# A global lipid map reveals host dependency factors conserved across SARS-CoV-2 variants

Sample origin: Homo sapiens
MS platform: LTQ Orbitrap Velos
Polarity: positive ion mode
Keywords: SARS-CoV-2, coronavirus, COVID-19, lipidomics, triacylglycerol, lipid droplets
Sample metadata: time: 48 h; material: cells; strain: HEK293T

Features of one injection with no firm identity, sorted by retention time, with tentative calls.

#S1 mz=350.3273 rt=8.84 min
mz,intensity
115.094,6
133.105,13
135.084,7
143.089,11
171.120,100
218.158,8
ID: Ion formula probably C19H44NO4+. This ion alone may not settle the call. Much of the strong signal is not assigned to this ion.

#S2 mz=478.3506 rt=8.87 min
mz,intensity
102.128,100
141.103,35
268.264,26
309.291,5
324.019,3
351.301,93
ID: Fragments with one fitting formula: 141.103 C7H13N2O+, 102.128 C6H16N+. No formula scored well. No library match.

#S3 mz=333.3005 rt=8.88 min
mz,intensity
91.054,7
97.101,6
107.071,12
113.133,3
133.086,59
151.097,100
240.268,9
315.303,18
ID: [M+H]+ of C19H40O4; a weak lead is 2-[2-(2-tridecoxyethoxy)ethoxy]ethanol, CCCCCCCCCCCCCOCCOCCOCCO or something close to it. Likely class: Organooxygen compounds. Confidence 0.51.
Peaks: m/z 91.054 C7H7+; m/z 97.101 C7H13+; m/z 107.071 C4H11O3+; m/z 151.097 C6H15O4+ (C13H26 lost)
Ranked candidates for C19H40O4 [M+H]+: 2-[2-(2-tridecoxyethoxy)ethoxy]ethanol, CCCCCCCCCCCCCOCCOCCOCCO: 29%; 2-[2-[2-(11-methyldodecoxy)ethoxy]ethoxy]ethanol, CC(C)CCCCCCCCCCOCCOCCOCCO: 8%; none of these: 63%

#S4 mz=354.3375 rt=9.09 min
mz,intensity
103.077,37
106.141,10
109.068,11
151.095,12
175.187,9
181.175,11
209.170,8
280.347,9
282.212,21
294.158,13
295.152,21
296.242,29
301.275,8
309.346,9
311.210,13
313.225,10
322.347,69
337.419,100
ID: Ion formula probably C22H44NO2+. Much of the strong signal is not assigned to this ion.

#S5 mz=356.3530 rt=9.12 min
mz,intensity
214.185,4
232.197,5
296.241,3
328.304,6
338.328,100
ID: The ion is C22H46NO2+. Much of the strong signal is not assigned to this ion.

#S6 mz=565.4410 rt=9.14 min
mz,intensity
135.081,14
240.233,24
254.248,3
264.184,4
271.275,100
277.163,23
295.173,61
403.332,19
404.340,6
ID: Candidate ion formulas, none certain: C33H61N2O3S+ 0.65. If right, neutral C33H60N2O3S, [M+H]+. Assuming C33H61N2O3S+: main product ions: 403.332 C25H43N2O2+, 295.173 C17H27O2S+, 277.163 C17H25OS+, 271.275 C16H35N2O+, 240.233 C15H30NO+, 135.081 C9H11O+. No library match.

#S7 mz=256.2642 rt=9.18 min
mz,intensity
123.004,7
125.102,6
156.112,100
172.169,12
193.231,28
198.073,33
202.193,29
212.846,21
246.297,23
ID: The ion is C16H34NO+. This scan alone may not settle the call. Much of the strong signal is not assigned to this ion.

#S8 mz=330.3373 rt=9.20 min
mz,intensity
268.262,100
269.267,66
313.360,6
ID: Ion formula probably C20H44NO2+.

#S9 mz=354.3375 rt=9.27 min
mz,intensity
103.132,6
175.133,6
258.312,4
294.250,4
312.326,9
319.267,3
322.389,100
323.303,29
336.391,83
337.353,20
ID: Ion formula probably C22H44NO2+. Much of the strong signal is not assigned to this ion.

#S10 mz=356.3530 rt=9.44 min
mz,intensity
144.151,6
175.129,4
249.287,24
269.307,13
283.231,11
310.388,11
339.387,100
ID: The ion is C22H46NO2+.

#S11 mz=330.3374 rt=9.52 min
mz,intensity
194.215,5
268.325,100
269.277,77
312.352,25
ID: Ion formula probably C20H44NO2+. Much of the strong signal is not assigned to this ion.

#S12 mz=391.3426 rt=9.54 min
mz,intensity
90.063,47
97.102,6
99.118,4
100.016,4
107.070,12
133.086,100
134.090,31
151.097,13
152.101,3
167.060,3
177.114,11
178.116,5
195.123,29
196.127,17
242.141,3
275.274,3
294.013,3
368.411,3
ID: [M+H]+ of C22H46O5; a weak lead is 2-[2-[2-(2-tetradecoxyethoxy)ethoxy]ethoxy]ethanol, CCCCCCCCCCCCCCOCCOCCOCCOCCO or something close to it. Likely class: Organooxygen compounds. Confidence 0.53.
Peaks: m/z 97.102 C7H13+; m/z 107.070 C4H11O3+; m/z 151.097 C6H15O4+; m/z 195.123 C8H19O5+ (C14H28 lost)
Ranked candidates for C22H46O5 [M+H]+: 2-[2-[2-(2-tetradecoxyethoxy)ethoxy]ethoxy]ethanol, CCCCCCCCCCCCCCOCCOCCOCCOCCO: 53%; none of these: 47%

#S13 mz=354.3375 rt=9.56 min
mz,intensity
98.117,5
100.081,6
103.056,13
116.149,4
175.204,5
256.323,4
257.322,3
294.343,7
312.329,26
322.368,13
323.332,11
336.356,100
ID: Ion formula probably C22H44NO2+. Much of the strong signal is not assigned to this ion.

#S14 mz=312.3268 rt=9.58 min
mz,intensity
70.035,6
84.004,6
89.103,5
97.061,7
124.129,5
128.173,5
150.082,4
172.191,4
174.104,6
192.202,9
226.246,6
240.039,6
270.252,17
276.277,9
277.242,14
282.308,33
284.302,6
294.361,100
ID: Ion formula probably C20H42NO+. This scan alone may not settle the call. Much of the strong signal is not assigned to this ion.

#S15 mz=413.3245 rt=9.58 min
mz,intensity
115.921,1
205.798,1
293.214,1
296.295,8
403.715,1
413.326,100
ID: The ion is C22H46NaO5+. This ion alone may not settle the call.

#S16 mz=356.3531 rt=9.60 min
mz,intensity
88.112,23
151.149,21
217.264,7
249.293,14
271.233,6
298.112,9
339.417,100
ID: Likely formula C22H45NO2 ([M+H]+, ion C22H46NO2+).

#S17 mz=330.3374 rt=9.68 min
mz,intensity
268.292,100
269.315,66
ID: The ion is C20H44NO2+. This scan alone may not settle the call. Much of the strong signal is not assigned to this ion.

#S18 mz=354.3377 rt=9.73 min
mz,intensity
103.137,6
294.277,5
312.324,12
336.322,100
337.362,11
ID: Ion formula probably C22H44NO2+. This scan alone may not settle the call.

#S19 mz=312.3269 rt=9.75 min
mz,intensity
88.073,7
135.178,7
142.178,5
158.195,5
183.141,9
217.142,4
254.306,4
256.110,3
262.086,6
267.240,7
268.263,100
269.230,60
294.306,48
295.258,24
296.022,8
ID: Ion formula probably C20H42NO+. Much of the strong signal is not assigned to this ion.

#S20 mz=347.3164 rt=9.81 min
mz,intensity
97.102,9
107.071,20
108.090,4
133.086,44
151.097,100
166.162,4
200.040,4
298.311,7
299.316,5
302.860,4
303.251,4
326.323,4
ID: [M+H]+ of C20H42O4; a weak lead is 2-[2-(2-tetradecoxyethoxy)ethoxy]ethanol, CCCCCCCCCCCCCCOCCOCCOCCO or something close to it. Likely class: Organooxygen compounds. Confidence 0.52.
Peaks: m/z 97.102 C7H13+; m/z 107.071 C4H11O3+; m/z 151.097 C6H15O4+ (C14H28 lost)
Ranked candidates for C20H42O4 [M+H]+: 2-[2-(2-tetradecoxyethoxy)ethoxy]ethanol, CCCCCCCCCCCCCCOCCOCCOCCO: 40%; none of these: 60%

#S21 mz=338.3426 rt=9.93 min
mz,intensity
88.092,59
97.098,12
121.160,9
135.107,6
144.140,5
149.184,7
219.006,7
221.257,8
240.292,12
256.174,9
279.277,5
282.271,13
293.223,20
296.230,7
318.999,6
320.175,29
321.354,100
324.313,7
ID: Ion formula probably C22H44NO+. This scan alone may not settle the call. Much of the strong signal is not assigned to this ion.

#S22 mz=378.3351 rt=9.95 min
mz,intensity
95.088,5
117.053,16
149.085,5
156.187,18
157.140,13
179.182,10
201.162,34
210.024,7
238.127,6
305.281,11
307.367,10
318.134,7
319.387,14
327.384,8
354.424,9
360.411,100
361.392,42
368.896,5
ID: The ion is C22H45NNaO2+. This ion alone may not settle the call. Much of the strong signal is not assigned to this ion.

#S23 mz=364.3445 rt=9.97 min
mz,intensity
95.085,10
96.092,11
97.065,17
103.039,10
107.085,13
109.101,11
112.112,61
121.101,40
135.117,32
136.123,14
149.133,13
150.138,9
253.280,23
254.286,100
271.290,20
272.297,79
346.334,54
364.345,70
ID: Mass differences fit H2O to 346.334. Fragments with one fitting formula: 149.133 C11H17+, 135.117 C10H15+, 121.101 C9H13+, 112.112 C7H14N+, 109.101 C8H13+, 107.085 C8H11+, 103.039 C4H7O3+, 97.065 C6H9O+, 95.085 C7H11+. No formula scored well. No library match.

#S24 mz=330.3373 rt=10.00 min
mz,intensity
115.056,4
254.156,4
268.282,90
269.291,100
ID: Ion formula probably C20H44NO2+. Much of the strong signal is not assigned to this ion.

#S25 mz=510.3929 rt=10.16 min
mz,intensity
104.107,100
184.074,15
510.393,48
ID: Probably LPC O-18:0, C26H56NO6P, as [M+H]+. Confidence 0.75.
Peaks: m/z 104.107 C5H14NO+; m/z 184.074 C5H15NO4P+; m/z 510.393 precursor
